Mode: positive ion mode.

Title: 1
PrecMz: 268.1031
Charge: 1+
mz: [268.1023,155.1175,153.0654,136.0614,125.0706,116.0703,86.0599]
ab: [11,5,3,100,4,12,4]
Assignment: Likely Adenosine, Nc1ncnc2c1ncn2C1OC(CO)C(O)C1O (C10H13N5O4, [M+H]+). Confidence 0.71. Retention 0.4 min.
Fragment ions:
268.1023 C10H14N5O4+ (precursor)
136.0614 C5H6N5+ protonated adenine
116.0703 C5H10NO2+
86.0599 C4H8NO+
Candidates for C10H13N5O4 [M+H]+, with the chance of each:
Adenosine, Nc1ncnc2c1ncn2C1OC(CO)C(O)C1O, p=0.71
other, p=0.29

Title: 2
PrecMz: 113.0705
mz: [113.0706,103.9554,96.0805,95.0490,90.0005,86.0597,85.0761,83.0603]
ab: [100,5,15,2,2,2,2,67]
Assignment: Ion C5H9N2O+, likely [M+H]+ of C5H8N2O; structure open. Confidence 0.83. Retention 6.3 min.
Fragment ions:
113.0706 C5H9N2O+ (precursor)
83.0603 C4H7N2+ loss of CH2O
Candidates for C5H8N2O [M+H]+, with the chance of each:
(1-methylpyrazol-4-yl)methanol, Cn1cc(CO)cn1, p=0.04
2H-pyrimidin-1-ylmethanol, OCN1C=CC=NC1, p=0.04
(2-methylpyrazol-3-yl)methanol, Cn1nccc1CO, p=0.04
(4-methylpyrazol-1-yl)methanol, Cc1cnn(CO)c1, p=0.04
other, p=0.84

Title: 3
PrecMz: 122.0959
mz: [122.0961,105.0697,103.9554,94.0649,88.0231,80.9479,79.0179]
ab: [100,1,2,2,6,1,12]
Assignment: Ion C8H12N+, likely [M+H]+ of C8H11N; structure open. Retention 6.3 min.

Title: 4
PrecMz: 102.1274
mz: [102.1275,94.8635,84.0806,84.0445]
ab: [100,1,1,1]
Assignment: Ion formula C6H16N+; adduct and structure open. Retention 7.3 min.

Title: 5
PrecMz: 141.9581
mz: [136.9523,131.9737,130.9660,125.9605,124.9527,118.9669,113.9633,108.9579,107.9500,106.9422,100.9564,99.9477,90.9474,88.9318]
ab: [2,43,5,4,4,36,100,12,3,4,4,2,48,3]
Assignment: Likely inorganic or metal-containing ion. Confidence 0.80. Retention 9.7 min.

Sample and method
Species: Homo sapiens
Mass spectrometer: Q Exactive
Preparation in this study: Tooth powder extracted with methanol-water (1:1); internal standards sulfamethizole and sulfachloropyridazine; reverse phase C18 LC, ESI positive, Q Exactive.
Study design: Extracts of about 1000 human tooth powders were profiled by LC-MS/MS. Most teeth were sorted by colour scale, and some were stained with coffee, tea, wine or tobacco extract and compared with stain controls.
Clinical group: no disease reported
Extract: methanol-water (1:1)
Material: tooth powder
Method: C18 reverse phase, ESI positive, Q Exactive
Data set: phase2 1000 teeth
Keywords: Teeth, Stains
